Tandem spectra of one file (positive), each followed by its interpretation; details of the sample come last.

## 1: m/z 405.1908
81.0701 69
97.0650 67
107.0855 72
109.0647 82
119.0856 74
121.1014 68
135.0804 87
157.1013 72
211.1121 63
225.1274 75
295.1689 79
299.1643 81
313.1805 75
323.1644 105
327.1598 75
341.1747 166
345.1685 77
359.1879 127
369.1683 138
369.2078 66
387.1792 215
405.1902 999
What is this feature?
Likely formula C22H28O7 ([M+H]+, ion C22H29O7+). Retention time: 7.0 min.
Peak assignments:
81.0701: C6H9+
97.0650: C6H9O+
107.0855: C8H11+
109.0647: C7H9O+
119.0856: C9H11+
121.1014: C9H13+
135.0804: C9H11O+
157.1013: C12H13+
211.1121: C15H15O+
225.1274: C16H17O+
295.1689: C20H23O2+
299.1643: C19H23O3+
313.1805: C20H25O3+ loss of C2H4O4
323.1644: C21H23O3+ loss of CH6O4
327.1598: C20H23O4+ loss of C2H6O3
341.1747: C21H25O4+ loss of CH2O2 + H2O
405.1902: C22H29O7+ (precursor)

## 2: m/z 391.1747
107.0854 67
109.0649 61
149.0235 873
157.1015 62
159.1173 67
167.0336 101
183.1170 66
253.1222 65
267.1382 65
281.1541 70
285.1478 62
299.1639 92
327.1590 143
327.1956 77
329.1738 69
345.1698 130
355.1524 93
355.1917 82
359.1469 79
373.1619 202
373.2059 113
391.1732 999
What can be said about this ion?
Likely formula C21H26O7 ([M+H]+, ion C21H27O7+). Retention time: 7.0 min.
Peak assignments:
107.0854: C8H11+
109.0649: C7H9O+
149.0235: C8H5O3+
157.1015: C12H13+
159.1173: C12H15+
167.0336: C8H7O4+
183.1170: C14H15+
253.1222: C17H17O2+
267.1382: C18H19O2+
281.1541: C19H21O2+
285.1478: C18H21O3+
299.1639: C19H23O3+ loss of C2H4O4
327.1590: C20H23O4+ loss of CH2O2 + H2O
345.1698: C20H25O5+ loss of CH2O2
391.1732: C21H27O7+ (precursor)

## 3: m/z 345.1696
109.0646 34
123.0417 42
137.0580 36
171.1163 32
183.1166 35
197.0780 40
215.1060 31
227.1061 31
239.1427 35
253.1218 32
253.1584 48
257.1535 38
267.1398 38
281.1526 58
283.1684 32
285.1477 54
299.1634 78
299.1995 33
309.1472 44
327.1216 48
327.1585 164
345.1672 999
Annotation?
Neutral losses: H2O to 327.1585, CH2O2 to 299.1634, C2H4O2 to 285.1477, CH2O2 + H2O to 281.1526. By mass alone: 109.0646 C7H9O+. Retention time: 7.0 min.

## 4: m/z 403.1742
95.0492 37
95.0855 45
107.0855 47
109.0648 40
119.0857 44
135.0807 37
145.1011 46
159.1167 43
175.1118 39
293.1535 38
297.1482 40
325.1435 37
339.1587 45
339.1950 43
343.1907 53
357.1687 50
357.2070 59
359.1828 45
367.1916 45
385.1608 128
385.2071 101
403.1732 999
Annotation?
Best ion formula, uncertain: C20H28NaO7+. This scan alone may not settle the call. Retention time: 7.0 min.
Peak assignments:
95.0492: C6H7O+
95.0855: C7H11+
107.0855: C8H11+
109.0648: C7H9O+
119.0857: C9H11+
135.0807: C9H11O+
145.1011: C11H13+
159.1167: C12H15+
175.1118: C12H15O+
297.1482: C19H21O3+
325.1435: C20H21O4+ loss of H7NaO3
359.1828: C19H28NaO5+ loss of CO2
403.1732: C20H28NaO7+ (precursor)

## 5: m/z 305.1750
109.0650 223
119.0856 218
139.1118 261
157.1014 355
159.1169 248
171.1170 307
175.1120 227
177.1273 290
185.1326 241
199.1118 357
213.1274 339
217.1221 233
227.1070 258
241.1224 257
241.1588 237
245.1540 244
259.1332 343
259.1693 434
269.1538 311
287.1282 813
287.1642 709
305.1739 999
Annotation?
Ion formula C18H25O4+; adduct and structure open. Retention time: 7.1 min.
Peak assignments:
109.0650: C7H9O+
119.0856: C9H11+
139.1118: C9H15O+
157.1014: C12H13+
159.1169: C12H15+
171.1170: C13H15+
175.1120: C12H15O+
177.1273: C12H17O+
185.1326: C14H17+
199.1118: C14H15O+
213.1274: C15H17O+ loss of C3H8O3
217.1221: C14H17O2+ loss of C4H8O2
227.1070: C15H15O2+ loss of C3H10O2
241.1224: C16H17O2+ loss of C2H8O2
241.1588: C17H21O+ loss of CH2O2 + H2O
245.1540: C16H21O2+ loss of C2H4O2
259.1332: C16H19O3+ loss of C2H6O
259.1693: C17H23O2+ loss of CH2O2
269.1538: C18H21O2+ loss of 2 H2O
287.1642: C18H23O3+ loss of H2O
305.1739: C18H25O4+ (precursor)

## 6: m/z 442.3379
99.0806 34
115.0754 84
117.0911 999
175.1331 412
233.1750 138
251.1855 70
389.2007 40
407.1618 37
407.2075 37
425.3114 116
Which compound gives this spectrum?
[M+NH4]+ of C21H44O8, probably PPG (7), CC(O)COC(C)COC(C)COC(C)COC(C)COC(C)COC(C)CO. Retention time: 7.1 min.
Peak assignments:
115.0754: C6H11O2+
117.0911: C6H13O2+
175.1331: C9H19O3+
233.1750: C12H25O4+
251.1855: C12H27O5+
425.3114: C21H45O8+ loss of NH3
Candidates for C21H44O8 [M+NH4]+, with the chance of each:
74% PPG (7), CC(O)COC(C)COC(C)COC(C)COC(C)COC(C)COC(C)CO
4% CC(O)COCC(C)OCC(C)OCC(C)OCC(C)OCC(C)OCC(C)O
22% something else

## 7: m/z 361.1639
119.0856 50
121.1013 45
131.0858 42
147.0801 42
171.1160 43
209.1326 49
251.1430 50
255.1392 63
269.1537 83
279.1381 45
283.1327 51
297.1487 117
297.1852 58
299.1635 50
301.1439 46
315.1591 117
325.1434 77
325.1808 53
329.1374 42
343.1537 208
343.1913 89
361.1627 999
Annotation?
Likely formula C20H24O6 ([M+H]+, ion C20H25O6+). Retention time: 7.1 min.
Peak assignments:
119.0856: C9H11+
121.1013: C9H13+
131.0858: C10H11+
147.0801: C10H11O+
171.1160: C13H15+
209.1326: C16H17+
251.1430: C18H19O+
269.1537: C18H21O2+ loss of C2H4O4
279.1381: C19H19O2+ loss of CH6O4
283.1327: C18H19O3+ loss of C2H6O3
297.1487: C19H21O3+ loss of CH2O2 + H2O
299.1635: C19H23O3+ loss of CH2O3
301.1439: C18H21O4+ loss of C2H4O2
315.1591: C19H23O4+ loss of CH2O2
325.1434: C20H21O4+ loss of 2 H2O
343.1537: C20H23O5+ loss of H2O
361.1627: C20H25O6+ (precursor)

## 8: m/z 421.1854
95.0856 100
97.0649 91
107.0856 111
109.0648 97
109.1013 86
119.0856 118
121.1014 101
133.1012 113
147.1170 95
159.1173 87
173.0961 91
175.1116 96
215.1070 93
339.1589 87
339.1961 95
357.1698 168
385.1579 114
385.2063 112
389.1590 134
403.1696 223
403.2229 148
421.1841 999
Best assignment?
Best ion formula, uncertain: C22H29O8+. Retention time: 7.1 min.
Peak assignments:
95.0856: C7H11+
97.0649: C6H9O+
107.0856: C8H11+
109.0648: C7H9O+
109.1013: C8H13+
119.0856: C9H11+
121.1014: C9H13+
133.1012: C10H13+
147.1170: C11H15+
159.1173: C12H15+
173.0961: C12H13O+
175.1116: C12H15O+
215.1070: C14H15O2+
339.1589: C21H23O4+ loss of CH6O4
357.1698: C21H25O5+ loss of CH2O2 + H2O
389.1590: C21H25O7+ loss of CH4O
421.1841: C22H29O8+ (precursor)

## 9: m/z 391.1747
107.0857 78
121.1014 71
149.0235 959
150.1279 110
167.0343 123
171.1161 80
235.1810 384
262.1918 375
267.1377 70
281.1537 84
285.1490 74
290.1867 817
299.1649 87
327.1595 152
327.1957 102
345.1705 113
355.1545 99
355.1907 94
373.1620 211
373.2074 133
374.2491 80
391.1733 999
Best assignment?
Ion formula C21H27O7+; adduct and structure open. This scan alone may not settle the call. Retention time: 7.1 min.

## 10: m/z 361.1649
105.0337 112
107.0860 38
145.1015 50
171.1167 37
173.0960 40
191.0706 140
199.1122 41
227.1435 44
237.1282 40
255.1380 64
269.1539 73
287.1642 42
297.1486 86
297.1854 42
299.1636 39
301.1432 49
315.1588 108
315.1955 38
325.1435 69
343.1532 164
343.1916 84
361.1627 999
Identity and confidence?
Best ion formula, uncertain: C20H25O6+. This scan alone may not settle the call. Retention time: 7.1 min.
Peak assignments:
105.0337: C7H5O+
107.0860: C8H11+
145.1015: C11H13+
171.1167: C13H15+
173.0960: C12H13O+
191.0706: C11H11O3+
199.1122: C14H15O+
227.1435: C16H19O+
237.1282: C17H17O+
255.1380: C17H19O2+
269.1539: C18H21O2+ loss of C2H4O4
287.1642: C18H23O3+ loss of C2H2O3
297.1486: C19H21O3+ loss of CH2O2 + H2O
299.1636: C19H23O3+ loss of CH2O3
301.1432: C18H21O4+ loss of C2H4O2
315.1588: C19H23O4+ loss of CH2O2
325.1435: C20H21O4+ loss of 2 H2O
343.1532: C20H23O5+ loss of H2O
361.1627: C20H25O6+ (precursor)

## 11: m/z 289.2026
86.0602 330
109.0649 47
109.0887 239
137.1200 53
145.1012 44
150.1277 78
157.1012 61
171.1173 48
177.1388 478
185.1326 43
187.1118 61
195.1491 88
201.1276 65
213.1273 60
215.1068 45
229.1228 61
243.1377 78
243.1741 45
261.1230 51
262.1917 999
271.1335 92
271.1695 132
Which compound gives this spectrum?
Neutral losses: HCN to 262.1917. By mass alone: 150.1277 C10H16N+, 86.0602 C4H8NO+. Candidate ion formulas, none certain: C16H25N4O+ (score 0.24, explains 73%). Retention time: 7.2 min.

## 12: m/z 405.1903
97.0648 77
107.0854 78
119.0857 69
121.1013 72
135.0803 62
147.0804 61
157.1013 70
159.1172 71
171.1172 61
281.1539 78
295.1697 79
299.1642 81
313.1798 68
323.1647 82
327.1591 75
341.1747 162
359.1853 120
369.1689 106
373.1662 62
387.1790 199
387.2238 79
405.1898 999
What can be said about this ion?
Likely formula C22H28O7 ([M+H]+, ion C22H29O7+). Retention time: 7.2 min.
Peak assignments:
97.0648: C6H9O+
107.0854: C8H11+
119.0857: C9H11+
121.1013: C9H13+
135.0803: C9H11O+
147.0804: C10H11O+
157.1013: C12H13+
159.1172: C12H15+
171.1172: C13H15+
281.1539: C19H21O2+
295.1697: C20H23O2+
299.1642: C19H23O3+
313.1798: C20H25O3+ loss of C2H4O4
323.1647: C21H23O3+ loss of CH6O4
327.1591: C20H23O4+ loss of C2H6O3
341.1747: C21H25O4+ loss of CH2O2 + H2O
359.1853: C21H27O5+ loss of CH2O2
369.1689: C22H25O5+ loss of 2 H2O
405.1898: C22H29O7+ (precursor)

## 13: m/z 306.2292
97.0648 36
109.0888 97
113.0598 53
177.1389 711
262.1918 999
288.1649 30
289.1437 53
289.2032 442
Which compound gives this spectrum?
Best ion formula, uncertain: C16H28N5O+. Retention time: 7.3 min.
Peak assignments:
177.1389: C11H17N2+
262.1918: C15H24N3O+ loss of CH4N2
289.2032: C16H25N4O+ loss of NH3

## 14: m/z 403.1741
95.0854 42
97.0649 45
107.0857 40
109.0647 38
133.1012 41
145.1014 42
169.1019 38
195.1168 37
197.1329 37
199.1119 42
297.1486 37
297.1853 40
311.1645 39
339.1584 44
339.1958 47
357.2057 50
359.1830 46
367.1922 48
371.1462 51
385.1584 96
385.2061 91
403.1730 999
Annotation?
Best ion formula, uncertain: C20H28NaO7+. This scan alone may not settle the call. Retention time: 7.3 min.
Peak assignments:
95.0854: C7H11+
97.0649: C6H9O+
107.0857: C8H11+
109.0647: C7H9O+
133.1012: C10H13+
145.1014: C11H13+
169.1019: C13H13+
195.1168: C15H15+
197.1329: C15H17+
199.1119: C14H15O+
297.1486: C19H21O3+
311.1645: C20H23O3+ loss of H5NaO4
359.1830: C19H28NaO5+ loss of CO2
371.1462: C19H24NaO6+ loss of CH4O
403.1730: C20H28NaO7+ (precursor)

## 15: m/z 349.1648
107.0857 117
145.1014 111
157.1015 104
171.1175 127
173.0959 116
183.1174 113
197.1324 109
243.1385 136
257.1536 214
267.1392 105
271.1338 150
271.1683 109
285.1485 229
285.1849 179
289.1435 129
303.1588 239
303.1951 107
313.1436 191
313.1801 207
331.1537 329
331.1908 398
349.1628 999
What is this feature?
Likely formula C19H24O6 ([M+H]+, ion C19H25O6+). Retention time: 7.3 min.
Peak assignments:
107.0857: C8H11+
145.1014: C11H13+
157.1015: C12H13+
171.1175: C13H15+
173.0959: C12H13O+
183.1174: C14H15+
197.1324: C15H17+
243.1385: C16H19O2+
257.1536: C17H21O2+ loss of C2H4O4
271.1338: C17H19O3+ loss of C2H6O3
285.1485: C18H21O3+ loss of CH2O2 + H2O
289.1435: C17H21O4+ loss of C2H4O2
303.1588: C18H23O4+ loss of CH2O2
313.1436: C19H21O4+ loss of 2 H2O
331.1537: C19H23O5+ loss of H2O
349.1628: C19H25O6+ (precursor)

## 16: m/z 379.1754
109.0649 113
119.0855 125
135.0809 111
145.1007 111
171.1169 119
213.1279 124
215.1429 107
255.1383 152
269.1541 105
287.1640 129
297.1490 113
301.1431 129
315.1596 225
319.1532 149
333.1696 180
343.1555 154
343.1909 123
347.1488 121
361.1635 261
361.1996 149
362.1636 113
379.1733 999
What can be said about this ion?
Likely formula C20H26O7 ([M+H]+, ion C20H27O7+). Retention time: 7.3 min.
Peak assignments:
109.0649: C7H9O+
119.0855: C9H11+
135.0809: C9H11O+
145.1007: C11H13+
171.1169: C13H15+
213.1279: C15H17O+
215.1429: C15H19O+
255.1383: C17H19O2+
269.1541: C18H21O2+
287.1640: C18H23O3+ loss of C2H4O4
297.1490: C19H21O3+ loss of CH6O4
301.1431: C18H21O4+ loss of C2H6O3
315.1596: C19H23O4+ loss of CH2O2 + H2O
319.1532: C18H23O5+ loss of C2H4O2
333.1696: C19H25O5+ loss of CH2O2
347.1488: C19H23O6+ loss of CH4O
379.1733: C20H27O7+ (precursor)

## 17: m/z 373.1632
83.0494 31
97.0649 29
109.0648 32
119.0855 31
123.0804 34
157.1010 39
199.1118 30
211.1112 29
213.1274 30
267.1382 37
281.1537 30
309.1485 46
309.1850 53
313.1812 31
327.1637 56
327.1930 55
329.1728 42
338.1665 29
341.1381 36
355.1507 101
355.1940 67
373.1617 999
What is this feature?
Neutral losses: CH4O to 341.1381, CO2 to 329.1728, C6H10O5 to 211.1112. By mass alone: 157.1010 C12H13+, 119.0855 C9H11+, 109.0648 C7H9O+, 97.0649 C6H9O+, 83.0494 C5H7O+. Retention time: 7.3 min.

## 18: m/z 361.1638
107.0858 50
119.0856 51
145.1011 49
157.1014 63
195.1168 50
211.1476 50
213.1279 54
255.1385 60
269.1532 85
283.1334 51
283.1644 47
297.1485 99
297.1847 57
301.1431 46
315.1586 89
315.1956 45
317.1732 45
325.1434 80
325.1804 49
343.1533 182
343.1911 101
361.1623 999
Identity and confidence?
Neutral losses: H2O to 343.1533, 2 H2O to 325.1434, CH2O2 to 315.1586, CH2O2 + H2O to 297.1485. By mass alone: 157.1014 C12H13+, 145.1011 C11H13+, 119.0856 C9H11+, 107.0858 C8H11+. Retention time: 7.3 min.

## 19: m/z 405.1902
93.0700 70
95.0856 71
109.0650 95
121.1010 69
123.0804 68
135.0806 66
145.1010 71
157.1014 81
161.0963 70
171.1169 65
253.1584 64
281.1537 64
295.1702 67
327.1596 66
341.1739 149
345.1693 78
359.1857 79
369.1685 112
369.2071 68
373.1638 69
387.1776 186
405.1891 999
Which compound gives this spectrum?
Likely formula C22H28O7 ([M+H]+, ion C22H29O7+). Retention time: 7.4 min.
Peak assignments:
93.0700: C7H9+
95.0856: C7H11+
109.0650: C7H9O+
121.1010: C9H13+
135.0806: C9H11O+
145.1010: C11H13+
157.1014: C12H13+
161.0963: C11H13O+
171.1169: C13H15+
253.1584: C18H21O+
281.1537: C19H21O2+
295.1702: C20H23O2+
327.1596: C20H23O4+ loss of C2H6O3
341.1739: C21H25O4+ loss of CH2O2 + H2O
345.1693: C20H25O5+ loss of C2H4O2
359.1857: C21H27O5+ loss of CH2O2
373.1638: C21H25O6+ loss of CH4O
405.1891: C22H29O7+ (precursor)

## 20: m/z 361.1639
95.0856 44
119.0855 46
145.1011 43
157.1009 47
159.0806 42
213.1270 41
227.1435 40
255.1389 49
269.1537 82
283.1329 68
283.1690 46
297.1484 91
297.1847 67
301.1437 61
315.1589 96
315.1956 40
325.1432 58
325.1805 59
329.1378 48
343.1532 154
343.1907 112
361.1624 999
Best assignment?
Neutral losses: H2O to 343.1532, CH2O2 to 315.1589, C2H4O2 to 301.1437, CH2O2 + H2O to 297.1484. By mass alone: 157.1009 C12H13+, 145.1011 C11H13+, 119.0855 C9H11+, 95.0856 C7H11+. Retention time: 7.5 min.

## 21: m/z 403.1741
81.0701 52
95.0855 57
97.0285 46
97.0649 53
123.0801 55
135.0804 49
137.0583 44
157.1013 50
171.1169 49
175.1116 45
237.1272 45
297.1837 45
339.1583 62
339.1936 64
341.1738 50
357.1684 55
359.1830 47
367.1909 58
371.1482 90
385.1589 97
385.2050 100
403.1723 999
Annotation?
Best ion formula, uncertain: C20H28NaO7+. This scan alone may not settle the call. Retention time: 7.5 min.
Peak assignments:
81.0701: C6H9+
95.0855: C7H11+
97.0285: C5H5O2+
97.0649: C6H9O+
135.0804: C9H11O+
137.0583: C6H10NaO2+
157.1013: C12H13+
171.1169: C13H15+
175.1116: C12H15O+
237.1272: C17H17O+
357.1684: C19H26NaO5+ loss of CH2O2
359.1830: C19H28NaO5+ loss of CO2
403.1723: C20H28NaO7+ (precursor)

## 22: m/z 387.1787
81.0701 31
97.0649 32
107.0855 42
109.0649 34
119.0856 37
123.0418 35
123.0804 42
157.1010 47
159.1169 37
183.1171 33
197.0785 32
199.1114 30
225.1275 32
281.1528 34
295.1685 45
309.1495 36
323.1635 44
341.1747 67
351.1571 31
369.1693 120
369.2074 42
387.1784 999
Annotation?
Best ion formula, uncertain: C20H28NaO6+. This scan alone may not settle the call. Retention time: 7.5 min.
Peak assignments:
81.0701: C6H9+
97.0649: C6H9O+
107.0855: C8H11+
109.0649: C7H9O+
119.0856: C9H11+
123.0418: C5H8NaO2+
157.1010: C12H13+
159.1169: C12H15+
183.1171: C14H15+
197.0785: C8H14NaO4+
199.1114: C14H15O+
225.1275: C16H17O+
281.1528: C19H21O2+
295.1685: C20H23O2+ loss of H5NaO4
309.1495: C20H21O3+ loss of H7NaO3
387.1784: C20H28NaO6+ (precursor)

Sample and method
Source given for the study: environmental samples
Instrument: Q Exactive
Extract: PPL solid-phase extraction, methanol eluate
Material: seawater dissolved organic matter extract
Dataset: Non-targeted Environmental Metabolomics of Marine DOM - EXPORTS 2018
Tags: Metabolomics, DOM, Marine DOM, Phytoplankton
Accession: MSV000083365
